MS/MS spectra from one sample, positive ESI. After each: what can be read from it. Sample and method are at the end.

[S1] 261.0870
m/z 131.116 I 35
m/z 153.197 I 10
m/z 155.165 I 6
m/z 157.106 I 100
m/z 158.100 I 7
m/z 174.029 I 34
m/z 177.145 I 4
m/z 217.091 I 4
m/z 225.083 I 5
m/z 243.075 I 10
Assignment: Composition C8H18N2NaO4S+; not identified further. This scan alone may not settle the call. tR 114 s.

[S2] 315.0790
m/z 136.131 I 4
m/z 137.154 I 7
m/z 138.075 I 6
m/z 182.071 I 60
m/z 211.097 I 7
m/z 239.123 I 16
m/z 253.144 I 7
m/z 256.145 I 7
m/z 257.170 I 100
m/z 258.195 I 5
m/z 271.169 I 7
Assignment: Best ion formula, uncertain: C10H16N2NaO8+. This scan alone may not settle the call. Much of the strong signal is not assigned to this ion. tR 115 s.

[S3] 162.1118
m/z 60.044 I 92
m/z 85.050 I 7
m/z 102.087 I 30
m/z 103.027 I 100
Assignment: Best ion formula, uncertain: C7H16NO3+. This scan alone may not settle the call. tR 115 s.

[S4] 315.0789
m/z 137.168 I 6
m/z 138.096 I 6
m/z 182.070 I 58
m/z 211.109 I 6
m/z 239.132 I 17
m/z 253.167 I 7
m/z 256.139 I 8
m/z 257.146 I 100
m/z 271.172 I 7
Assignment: Best ion formula, uncertain: C10H16N2NaO8+. This scan alone may not settle the call. Much of the strong signal is not assigned to this ion. tR 115 s.

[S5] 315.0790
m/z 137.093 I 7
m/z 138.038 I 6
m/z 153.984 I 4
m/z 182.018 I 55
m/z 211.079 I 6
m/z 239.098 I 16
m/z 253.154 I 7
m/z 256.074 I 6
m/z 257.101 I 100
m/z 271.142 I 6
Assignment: Best ion formula, uncertain: C10H16N2NaO8+. This scan alone may not settle the call. Much of the strong signal is not assigned to this ion. tR 116 s.

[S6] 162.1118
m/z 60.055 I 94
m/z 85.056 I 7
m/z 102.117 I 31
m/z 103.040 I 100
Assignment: Best ion formula, uncertain: C7H16NO3+. This scan alone may not settle the call. Much of the strong signal is not assigned to this ion. tR 116 s.

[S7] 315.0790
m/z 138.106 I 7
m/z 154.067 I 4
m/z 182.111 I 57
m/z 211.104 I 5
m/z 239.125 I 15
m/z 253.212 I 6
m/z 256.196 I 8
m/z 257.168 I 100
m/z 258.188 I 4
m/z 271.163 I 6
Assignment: Composition C10H16N2NaO8+; not identified further. This scan alone may not settle the call. Much of the strong signal is not assigned to this ion. tR 117 s.

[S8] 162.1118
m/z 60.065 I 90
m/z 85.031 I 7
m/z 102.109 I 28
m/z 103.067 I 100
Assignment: Best ion formula, uncertain: C7H16NO3+. This scan alone may not settle the call. Much of the strong signal is not assigned to this ion. tR 117 s.

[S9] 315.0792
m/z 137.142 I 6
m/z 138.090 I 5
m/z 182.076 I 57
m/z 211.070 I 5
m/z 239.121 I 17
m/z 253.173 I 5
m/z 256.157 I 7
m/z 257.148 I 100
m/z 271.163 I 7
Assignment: Best ion formula, uncertain: C10H16N2NaO8+. This scan alone may not settle the call. Much of the strong signal is not assigned to this ion. tR 118 s.

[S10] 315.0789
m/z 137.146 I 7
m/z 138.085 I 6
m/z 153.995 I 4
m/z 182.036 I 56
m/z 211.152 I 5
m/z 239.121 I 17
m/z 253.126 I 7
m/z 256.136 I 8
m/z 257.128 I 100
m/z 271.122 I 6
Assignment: Best ion formula, uncertain: C10H16N2NaO8+. This scan alone may not settle the call. Much of the strong signal is not assigned to this ion. tR 119 s.

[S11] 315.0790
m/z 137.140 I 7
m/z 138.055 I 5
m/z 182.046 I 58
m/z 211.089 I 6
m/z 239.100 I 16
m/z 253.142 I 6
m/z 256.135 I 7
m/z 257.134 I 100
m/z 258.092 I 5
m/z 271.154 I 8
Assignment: Composition C10H16N2NaO8+; not identified further. This scan alone may not settle the call. Much of the strong signal is not assigned to this ion. tR 119 s.

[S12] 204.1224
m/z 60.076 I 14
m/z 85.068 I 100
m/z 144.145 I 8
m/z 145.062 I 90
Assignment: Composition C9H18NO4+; not identified further. This scan alone may not settle the call. Much of the strong signal is not assigned to this ion. tR 120 s.

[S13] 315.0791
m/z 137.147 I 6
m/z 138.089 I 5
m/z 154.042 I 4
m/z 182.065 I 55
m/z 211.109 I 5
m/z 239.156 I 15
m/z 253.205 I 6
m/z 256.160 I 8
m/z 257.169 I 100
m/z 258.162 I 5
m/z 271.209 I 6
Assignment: Composition C10H16N2NaO8+; not identified further. This scan alone may not settle the call. Much of the strong signal is not assigned to this ion. tR 120 s.

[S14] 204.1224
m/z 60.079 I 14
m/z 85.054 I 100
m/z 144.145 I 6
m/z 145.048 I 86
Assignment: Composition C9H18NO4+; not identified further. This scan alone may not settle the call. Much of the strong signal is not assigned to this ion. tR 120 s.

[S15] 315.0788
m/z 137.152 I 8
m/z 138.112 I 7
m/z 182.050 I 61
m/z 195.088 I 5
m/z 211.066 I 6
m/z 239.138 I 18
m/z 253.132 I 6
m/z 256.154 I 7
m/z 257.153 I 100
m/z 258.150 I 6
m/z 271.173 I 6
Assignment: Composition C10H16N2NaO8+; not identified further. This scan alone may not settle the call. Much of the strong signal is not assigned to this ion. tR 121 s.

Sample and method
Instrument: LTQ Orbitrap Velos (Thermo Scientific)
Sample: run type: pooled QC
Study: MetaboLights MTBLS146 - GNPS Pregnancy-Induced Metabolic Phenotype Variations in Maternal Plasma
